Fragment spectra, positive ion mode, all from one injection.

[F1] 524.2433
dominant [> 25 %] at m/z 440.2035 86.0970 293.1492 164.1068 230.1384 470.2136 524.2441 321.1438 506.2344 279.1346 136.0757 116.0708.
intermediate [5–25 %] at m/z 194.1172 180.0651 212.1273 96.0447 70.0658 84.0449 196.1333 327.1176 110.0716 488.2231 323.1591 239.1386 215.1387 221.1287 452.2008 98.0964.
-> Mass differences fit H2O to 506.2344, 2 H2O to 488.2231, 3 H2O to 470.2136. Small ions: 164.1068 C10H14NO+, 136.0757 C8H10NO+, 116.0708 C5H10NO2+, 110.0716 C5H8N3+, 98.0964 C6H12N+, 96.0447 C5H6NO+, 86.0970 C5H12N+, 84.0449 C4H6NO+. Formula: undetermined. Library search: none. It comes off at 0.6 min.

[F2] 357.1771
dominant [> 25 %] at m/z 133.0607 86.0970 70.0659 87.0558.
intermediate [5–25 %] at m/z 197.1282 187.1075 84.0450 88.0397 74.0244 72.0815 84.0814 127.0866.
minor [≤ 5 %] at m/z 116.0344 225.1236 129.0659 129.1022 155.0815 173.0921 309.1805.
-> Ion C15H25N4O6+, likely [M+H]+ of C15H24N4O6; structure open. Estimated probability 0.83. It comes off at 0.8 min.
Annotated peaks: 225.1236 C11H17N2O3+ loss of C4H8N2O3; 197.1282 C10H17N2O2+ loss of C5H8N2O4; 187.1075 C8H15N2O3+ loss of C7H10N2O3; 133.0607 C4H9N2O3+; 127.0866 C6H11N2O+; 116.0344 C4H6NO3+; 88.0397 C3H6NO2+; 87.0558 C3H7N2O+; 86.0970 C5H12N+; 84.0814 C5H10N+; 84.0450 C4H6NO+; 74.0244 C2H4NO2+; 72.0815 C4H10N+; 70.0659 C4H8N+

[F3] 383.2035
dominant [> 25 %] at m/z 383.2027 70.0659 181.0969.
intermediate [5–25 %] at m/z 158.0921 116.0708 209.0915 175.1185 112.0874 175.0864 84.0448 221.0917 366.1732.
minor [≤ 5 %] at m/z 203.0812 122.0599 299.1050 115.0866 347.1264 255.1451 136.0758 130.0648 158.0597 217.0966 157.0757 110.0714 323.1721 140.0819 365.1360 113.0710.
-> [M+H]+ of C16H26N6O5; a weak lead is PyroGlu-Pro-Arg, NC(N)=NCCCC(NC(=O)C1CCCN1C(=O)C1CCC(=O)N1)C(=O)O or something close to it. Class: Polypeptides. Estimated probability 0.54. It comes off at 0.4 min.
Annotated peaks: 383.2027 precursor; 255.1451 C11H19N4O3+ loss of C5H8N2O2; 221.0917 C11H13N2O3+ loss of C5H14N4O2; 217.0966 C12H13N2O2+ loss of C4H14N4O3; 209.0915 C10H13N2O3+ loss of C6H14N4O2; 203.0812 C11H11N2O2+ loss of C5H16N4O3; 181.0969 C9H13N2O2+; 175.1185 C6H15N4O2+; 175.0864 C10H11N2O+; 158.0921 C6H12N3O2+; 158.0597 C10H8NO+; 136.0758 C8H10NO+; 130.0648 C9H8N+; 122.0599 C7H8NO+; 116.0708 C5H10NO2+; 115.0866 C5H11N2O+; 112.0874 C5H10N3+; 84.0448 C4H6NO+; 70.0659 C4H8N+
Ranked candidates for C16H26N6O5 [M+H]+: 0.54 PyroGlu-Pro-Arg, NC(N)=NCCCC(NC(=O)C1CCCN1C(=O)C1CCC(=O)N1)C(=O)O; 0.46 not listed

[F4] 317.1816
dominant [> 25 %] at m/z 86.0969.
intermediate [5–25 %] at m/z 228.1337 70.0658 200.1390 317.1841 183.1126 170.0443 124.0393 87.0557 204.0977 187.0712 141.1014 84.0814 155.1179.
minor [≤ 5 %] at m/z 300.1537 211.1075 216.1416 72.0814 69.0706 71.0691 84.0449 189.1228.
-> [M+H]+ of C13H24N4O5; a weak lead is Leu-Asn-Ala, CC(C)CC(N)C(=O)NC(CC(N)=O)C(=O)NC(C)C(=O)O or something close to it. Class: Polypeptides. Estimated probability 0.50. It comes off at 0.6 min.
Annotated peaks: 317.1841 precursor; 228.1337 C10H18N3O3+ loss of C3H7NO2; 211.1075 C10H15N2O3+ loss of C3H10N2O2; 204.0977 C7H14N3O4+ loss of C6H11NO; 200.1390 C9H18N3O2+ loss of C4H7NO3; 187.0712 C7H11N2O4+ loss of C6H14N2O; 183.1126 C9H15N2O2+ loss of C4H10N2O3; 170.0443 C7H8NO4+ loss of C6H17N3O; 155.1179 C8H15N2O+ loss of C5H10N2O4; 141.1014 C7H13N2O+ loss of C6H12N2O4; 124.0393 C6H6NO2+ loss of C7H19N3O3; 87.0557 C3H7N2O+; 86.0969 C5H12N+; 84.0814 C5H10N+; 70.0658 C4H8N+
Ranked candidates for C13H24N4O5 [M+H]+: 0.30 Leu-Asn-Ala, CC(C)CC(N)C(=O)NC(CC(N)=O)C(=O)NC(C)C(=O)O; 0.13 Ile-Asn-Ala, CCC(C)C(N)C(=O)NC(CC(N)=O)C(=O)NC(C)C(=O)O; 0.57 not listed

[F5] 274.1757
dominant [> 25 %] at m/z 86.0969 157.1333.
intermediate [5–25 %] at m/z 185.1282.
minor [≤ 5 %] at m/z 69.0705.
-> Ion C12H24N3O4+, likely [M+H]+ of C12H23N3O4; structure open. Class: Polypeptides. Estimated probability 1.00. It comes off at 0.6 min.
Annotated peaks: 185.1282 C9H17N2O2+ loss of C3H7NO2; 157.1333 C8H17N2O+ loss of C4H7NO3; 86.0969 C5H12N+ loss of C7H12N2O4
Ranked candidates for C12H23N3O4 [M+H]+: 0.13 Ile-Ala-Ala, CCC(C)C(N)C(=O)NC(C)C(=O)NC(C)C(=O)O; 0.07 Leu-Ala-Ala, CC(C)CC(N)C(=O)NC(C)C(=O)NC(C)C(=O)O; 0.05 Ala-Ile-Ala, CCC(C)C(NC(=O)C(C)N)C(=O)NC(C)C(=O)O; 0.03 Ala-Leu-Ala, CC(C)CC(NC(=O)C(C)N)C(=O)NC(C)C(=O)O; 0.72 not listed

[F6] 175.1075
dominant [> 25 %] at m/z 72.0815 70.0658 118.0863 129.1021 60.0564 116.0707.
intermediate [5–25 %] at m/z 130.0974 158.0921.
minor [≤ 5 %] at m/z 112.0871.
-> [M+H]+ of C7H14N2O3; a weak lead is Gly-Val, CC(C)C(NC(=O)CN)C(=O)O or something close to it. Class: Carboxylic acids and derivatives. Estimated probability 0.50. It comes off at 0.4 min.
Annotated peaks: 129.1021 C6H13N2O+ loss of CH2O2; 118.0863 C5H12NO2+ loss of C2H3NO; 116.0707 C5H10NO2+ loss of C2H5NO; 72.0815 C4H10N+ loss of C3H5NO3; 70.0658 C4H8N+ loss of C3H7NO3
Ranked candidates for C7H14N2O3 [M+H]+: 0.50 Gly-Val, CC(C)C(NC(=O)CN)C(=O)O; 0.50 not listed

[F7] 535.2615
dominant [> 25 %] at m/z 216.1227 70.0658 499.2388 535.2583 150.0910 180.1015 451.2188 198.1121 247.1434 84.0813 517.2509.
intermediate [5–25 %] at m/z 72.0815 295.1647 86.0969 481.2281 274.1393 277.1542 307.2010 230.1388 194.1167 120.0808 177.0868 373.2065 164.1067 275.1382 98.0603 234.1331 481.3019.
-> Mass differences fit H2O to 517.2509. Small ions: 120.0808 C8H10N+, 98.0603 C5H8NO+, 86.0969 C5H12N+, 84.0813 C5H10N+. Formula: undetermined. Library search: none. It comes off at 0.5 min.

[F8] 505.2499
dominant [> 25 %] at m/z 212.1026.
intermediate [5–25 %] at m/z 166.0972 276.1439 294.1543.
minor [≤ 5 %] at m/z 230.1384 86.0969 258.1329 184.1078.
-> Small ions: 166.0972 C8H12N3O+. Tentative formulas, best first: C21H37N4O10+ (97% of fragment height). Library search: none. It comes off at 0.4 min.

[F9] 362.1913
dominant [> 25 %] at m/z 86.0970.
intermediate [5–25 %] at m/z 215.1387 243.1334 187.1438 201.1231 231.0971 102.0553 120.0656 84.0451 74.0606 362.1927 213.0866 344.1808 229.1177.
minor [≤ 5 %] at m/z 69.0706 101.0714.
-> [M+H]+ of C15H27N3O7; a weak lead is Leu-Thr-Glu, CC(C)CC(N)C(=O)NC(C(=O)NC(CCC(=O)O)C(=O)O)C(C)O or something close to it. Class: Polypeptides. Estimated probability 0.51. It comes off at 0.6 min.
Annotated peaks: 362.1927 precursor; 344.1808 C15H26N3O6+ loss of H2O; 243.1334 C11H19N2O4+ loss of C4H9NO3; 231.0971 C9H15N2O5+ loss of C6H13NO2; 229.1177 C10H17N2O4+ loss of C5H11NO3; 215.1387 C10H19N2O3+ loss of C5H9NO4; 213.0866 C9H13N2O4+ loss of C6H15NO3; 201.1231 C9H17N2O3+ loss of C6H11NO4; 187.1438 C9H19N2O2+ loss of C6H9NO5; 120.0656 C4H10NO3+; 102.0553 C4H8NO2+; 86.0970 C5H12N+; 84.0451 C4H6NO+; 74.0606 C3H8NO+; 69.0706 C5H9+
Ranked candidates for C15H27N3O7 [M+H]+: 0.09 Leu-Glu-Thr, CC(C)CC(N)C(=O)NC(CCC(=O)O)C(=O)NC(C(=O)O)C(C)O; 0.05 Ile-Glu-Thr, CCC(C)C(N)C(=O)NC(CCC(=O)O)C(=O)NC(C(=O)O)C(C)O; 0.04 Leu-Thr-Glu, CC(C)CC(N)C(=O)NC(C(=O)NC(CCC(=O)O)C(=O)O)C(C)O; 0.82 not listed

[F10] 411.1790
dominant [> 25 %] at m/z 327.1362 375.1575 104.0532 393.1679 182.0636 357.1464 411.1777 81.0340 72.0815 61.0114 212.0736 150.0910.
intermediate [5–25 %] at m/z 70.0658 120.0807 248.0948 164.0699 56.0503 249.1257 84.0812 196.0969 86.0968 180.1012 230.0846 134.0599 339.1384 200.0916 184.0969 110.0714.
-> Mass differences fit H2O to 393.1679, 2 H2O to 375.1575, C6H10O5 to 249.1257. Small ions: 150.0910 C9H12NO+, 120.0807 C8H10N+, 110.0714 C5H8N3+, 86.0968 C5H12N+, 84.0812 C5H10N+, 81.0340 C5H5O+. Tentative formulas, best first: C16H31N2O8S+ (74% of fragment height). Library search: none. It comes off at 0.6 min.

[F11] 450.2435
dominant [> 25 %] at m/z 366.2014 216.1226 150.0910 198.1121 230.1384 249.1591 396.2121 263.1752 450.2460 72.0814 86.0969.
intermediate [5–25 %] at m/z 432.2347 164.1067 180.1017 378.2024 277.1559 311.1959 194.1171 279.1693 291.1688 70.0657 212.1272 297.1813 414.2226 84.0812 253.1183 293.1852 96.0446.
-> Ion C19H36N3O9+, likely [M+H]+ of C19H35N3O9; structure open. This scan alone may not settle the call. Estimated probability 0.72. It comes off at 0.6 min.
Annotated peaks: 450.2460 precursor; 432.2347 C19H34N3O8+ loss of H2O; 414.2226 C19H32N3O7+ loss of 2 H2O; 396.2121 C19H30N3O6+ loss of 3 H2O; 378.2024 C19H28N3O5+ loss of H8O4; 366.2014 C18H28N3O5+ loss of CH8O4; 311.1959 C16H27N2O4+ loss of C3H9NO5; 297.1813 C15H25N2O4+ loss of C4H11NO5; 293.1852 C16H25N2O3+ loss of C3H11NO6; 230.1384 C11H20NO4+; 216.1226 C10H18NO4+; 198.1121 C10H16NO3+; 194.1171 C11H16NO2+; 180.1017 C10H14NO2+; 164.1067 C10H14NO+; 150.0910 C9H12NO+; 96.0446 C5H6NO+; 86.0969 C5H12N+; 84.0812 C5H10N+; 72.0814 C4H10N+; 70.0657 C4H8N+

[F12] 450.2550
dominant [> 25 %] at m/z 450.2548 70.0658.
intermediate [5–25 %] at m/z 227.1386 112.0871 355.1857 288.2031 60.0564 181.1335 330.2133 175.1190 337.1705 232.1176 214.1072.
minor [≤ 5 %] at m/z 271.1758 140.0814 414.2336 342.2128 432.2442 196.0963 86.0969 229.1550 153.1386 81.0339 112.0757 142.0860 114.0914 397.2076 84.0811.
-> Ion C18H36N5O8+, likely [M+H]+ of C18H35N5O8; structure open. Class: Carboxylic acids and derivatives. Estimated probability 0.88. It comes off at 0.4 min.
Annotated peaks: 450.2548 precursor; 432.2442 C18H34N5O7+ loss of H2O; 414.2336 C18H32N5O6+ loss of 2 H2O; 397.2076 C18H29N4O6+ loss of 2 H2O + NH3; 355.1857 C17H27N2O6+ loss of CH9N3O2; 330.2133 C14H28N5O4+ loss of C4H8O4; 288.2031 C12H26N5O3+ loss of C6H10O5; 271.1758 C12H23N4O3+ loss of C6H13NO5; 232.1176 C10H18NO5+; 229.1550 C11H21N2O3+; 227.1386 C11H19N2O3+; 214.1072 C10H16NO4+; 196.0963 C10H14NO3+; 181.1335 C10H17N2O+; 175.1190 C6H15N4O2+; 153.1386 C9H17N2+; 142.0860 C7H12NO2+; 140.0814 C6H10N3O+; 112.0871 C5H10N3+; 112.0757 C6H10NO+; 86.0969 C5H12N+; 84.0811 C5H10N+; 81.0339 C5H5O+; 70.0658 C4H8N+

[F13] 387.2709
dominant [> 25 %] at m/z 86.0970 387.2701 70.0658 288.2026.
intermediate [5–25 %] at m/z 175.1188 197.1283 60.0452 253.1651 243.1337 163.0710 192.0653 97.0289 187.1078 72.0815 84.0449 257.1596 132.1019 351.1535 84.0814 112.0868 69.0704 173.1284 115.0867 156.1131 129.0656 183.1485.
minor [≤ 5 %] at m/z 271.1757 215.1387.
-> [M+H]+ of C17H34N6O4; a weak lead is Ile-Arg-Val, CCC(C)C(N)C(=O)NC(CCCN=C(N)N)C(=O)NC(C(=O)O)C(C)C or something close to it. Class: Polypeptides. Estimated probability 0.51. It comes off at 0.8 min.
Annotated peaks: 387.2701 precursor; 288.2026 C12H26N5O3+ loss of C5H9NO; 271.1757 C12H23N4O3+ loss of C5H12N2O; 253.1651 C12H21N4O2+ loss of C5H14N2O2; 243.1337 C11H19N2O4+ loss of C6H16N4; 215.1387 C10H19N2O3+ loss of C7H16N4O; 197.1283 C10H17N2O2+ loss of C7H18N4O2; 192.0653 C10H10NO3+ loss of C7H25N5O; 187.1078 C8H15N2O3+; 183.1485 C10H19N2O+; 175.1188 C6H15N4O2+; 173.1284 C8H17N2O2+; 163.0710 C5H11N2O4+; 156.1131 C7H14N3O+; 132.1019 C6H14NO2+; 129.0656 C5H9N2O2+; 115.0867 C5H11N2O+; 112.0868 C5H10N3+; 97.0289 C5H5O2+; 86.0970 C5H12N+; 84.0814 C5H10N+; 84.0449 C4H6NO+; 72.0815 C4H10N+; 70.0658 C4H8N+; 69.0704 C5H9+; 60.0452 C2H6NO+
Ranked candidates for C17H34N6O4 [M+H]+: 0.17 Ile-Arg-Val, CCC(C)C(N)C(=O)NC(CCCN=C(N)N)C(=O)NC(C(=O)O)C(C)C; 0.83 not listed

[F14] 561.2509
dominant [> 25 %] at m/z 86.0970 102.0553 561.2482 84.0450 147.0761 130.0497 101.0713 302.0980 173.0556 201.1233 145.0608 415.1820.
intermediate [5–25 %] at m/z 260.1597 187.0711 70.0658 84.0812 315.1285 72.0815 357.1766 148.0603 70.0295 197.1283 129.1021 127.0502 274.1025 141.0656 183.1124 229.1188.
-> Small ions: 173.0556 C6H9N2O4+, 147.0761 C5H11N2O3+, 145.0608 C5H9N2O3+, 141.0656 C6H9N2O2+, 130.0497 C5H8NO3+, 129.1021 C6H13N2O+, 127.0502 C5H7N2O2+, 102.0553 C4H8NO2+, 101.0713 C4H9N2O+, 86.0970 C5H12N+, 84.0812 C5H10N+, 84.0450 C4H6NO+. Tentative formulas, best first: C22H37N6O11+ (90% of fragment height). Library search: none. It comes off at 0.6 min.

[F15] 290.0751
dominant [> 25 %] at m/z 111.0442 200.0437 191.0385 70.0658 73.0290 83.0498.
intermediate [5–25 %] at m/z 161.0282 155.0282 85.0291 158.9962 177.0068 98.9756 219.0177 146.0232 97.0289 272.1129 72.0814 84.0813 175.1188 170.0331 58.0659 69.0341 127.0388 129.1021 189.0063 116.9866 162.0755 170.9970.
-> Small ions: 127.0388 C6H7O3+, 111.0442 C6H7O2+, 97.0289 C5H5O2+, 84.0813 C5H10N+, 83.0498 C5H7O+, 73.0290 C3H5O2+, 72.0814 C4H10N+, 69.0341 C4H5O+. Formula: undetermined. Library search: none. It comes off at 0.3 min.

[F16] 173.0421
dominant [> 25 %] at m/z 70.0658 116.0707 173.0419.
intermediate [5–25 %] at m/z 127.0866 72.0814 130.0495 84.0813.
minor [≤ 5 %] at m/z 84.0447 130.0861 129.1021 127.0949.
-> Formula: undetermined. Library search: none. It comes off at 0.3 min.

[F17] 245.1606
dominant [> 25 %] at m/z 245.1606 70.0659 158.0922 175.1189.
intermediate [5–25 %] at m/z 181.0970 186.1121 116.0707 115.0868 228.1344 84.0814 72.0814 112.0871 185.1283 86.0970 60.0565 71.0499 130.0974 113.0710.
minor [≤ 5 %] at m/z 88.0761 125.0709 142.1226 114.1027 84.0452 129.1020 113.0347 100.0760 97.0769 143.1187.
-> [M+H]+ of C10H20N4O3; a weak lead is C4:0 N-Acyl Arginine, CCCC(=O)NC(CCCNC(=N)N)C(=O)O or something close to it. This structure is predicted, not taken from a compound database. Class: Carboxylic acids and derivatives. Estimated probability 0.76. It comes off at 0.5 min.
Annotated peaks: 245.1606 precursor; 228.1344 C10H18N3O3+ loss of NH3; 186.1121 C9H16NO3+ loss of CH5N3; 185.1283 C9H17N2O2+ loss of CH4N2O; 181.0970 C9H13N2O2+ loss of CH8N2O; 175.1189 C6H15N4O2+ loss of C4H6O; 158.0922 C6H12N3O2+ loss of C4H9NO; 143.1187 C7H15N2O+ loss of C3H6N2O2; 142.1226 C8H16NO+ loss of C2H5N3O2; 130.0974 C5H12N3O+ loss of C5H9NO2; 129.1020 C6H13N2O+ loss of C4H8N2O2; 125.0709 C6H9N2O+ loss of C4H12N2O2; 116.0707 C5H10NO2+ loss of C5H11N3O; 115.0868 C5H11N2O+ loss of C5H10N2O2; 114.1027 C5H12N3+ loss of C5H9NO3; 113.0710 C5H9N2O+ loss of C5H12N2O2; 113.0347 C4H5N2O2+ loss of C6H16N2O; 112.0871 C5H10N3+ loss of C5H11NO3; 100.0760 C5H10NO+ loss of C5H11N3O2; 97.0769 C5H9N2+ loss of C5H12N2O3; 88.0761 C4H10NO+ loss of C6H11N3O2; 86.0970 C5H12N+ loss of C5H9N3O3; 84.0814 C5H10N+ loss of C5H11N3O3; 84.0452 C4H6NO+ loss of C6H15N3O2; 72.0814 C4H10N+ loss of C6H11N3O3; 71.0499 C4H7O+ loss of C6H14N4O2; 70.0659 C4H8N+ loss of C6H13N3O3
Ranked candidates for C10H20N4O3 [M+H]+: 0.76 C4:0 N-Acyl Arginine, CCCC(=O)NC(CCCNC(=N)N)C(=O)O (in silico); 0.24 not listed

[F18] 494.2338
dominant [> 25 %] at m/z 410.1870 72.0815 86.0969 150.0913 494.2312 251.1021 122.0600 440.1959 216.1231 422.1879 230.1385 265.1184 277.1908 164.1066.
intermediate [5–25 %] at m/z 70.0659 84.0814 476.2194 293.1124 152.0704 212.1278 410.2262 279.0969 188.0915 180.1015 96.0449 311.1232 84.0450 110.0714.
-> Small ions: 152.0704 C8H10NO2+, 150.0913 C9H12NO+, 122.0600 C7H8NO+, 110.0714 C5H8N3+, 96.0449 C5H6NO+, 86.0969 C5H12N+, 84.0814 C5H10N+, 84.0450 C4H6NO+. Formula: undetermined. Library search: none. It comes off at 0.8 min.

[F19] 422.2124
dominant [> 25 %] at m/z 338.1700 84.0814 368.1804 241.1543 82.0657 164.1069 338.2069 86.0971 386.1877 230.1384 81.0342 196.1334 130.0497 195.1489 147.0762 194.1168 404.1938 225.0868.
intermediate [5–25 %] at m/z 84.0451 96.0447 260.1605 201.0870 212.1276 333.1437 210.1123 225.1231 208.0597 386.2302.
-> Tentative composition C17H32N3O9+. Another ion of the same compound would help confirm this. Estimated probability 0.86. It comes off at 0.3 min.
Annotated peaks: 368.1804 C17H26N3O6+ loss of 3 H2O; 338.1700 C16H24N3O5+ loss of CH8O4; 333.1437 C17H21N2O5+ loss of H11NO4; 260.1605 C11H22N3O4+ loss of C6H10O5; 241.1543 C12H21N2O3+ loss of C5H11NO6; 230.1384 C11H20NO4+ loss of C6H12N2O5; 225.1231 C11H17N2O3+ loss of C6H15NO6; 225.0868 C10H13N2O4+ loss of C7H19NO5; 212.1276 C11H18NO3+; 210.1123 C11H16NO3+; 208.0597 C10H10NO4+; 201.0870 C8H13N2O4+; 196.1334 C11H18NO2+; 195.1489 C11H19N2O+; 194.1168 C11H16NO2+; 164.1069 C10H14NO+; 147.0762 C5H11N2O3+; 130.0497 C5H8NO3+; 96.0447 C5H6NO+; 86.0971 C5H12N+; 84.0814 C5H10N+; 84.0451 C4H6NO+; 82.0657 C5H8N+; 81.0342 C5H5O+

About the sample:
Source: Solanum tuberosum
MS platform: Orbitrap
Study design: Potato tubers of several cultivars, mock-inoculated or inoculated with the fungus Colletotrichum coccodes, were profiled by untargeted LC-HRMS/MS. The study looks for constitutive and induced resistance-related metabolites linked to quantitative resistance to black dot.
Extract: methanol with 1% acetic acid
Material: tuber skin (periderm)
Tags: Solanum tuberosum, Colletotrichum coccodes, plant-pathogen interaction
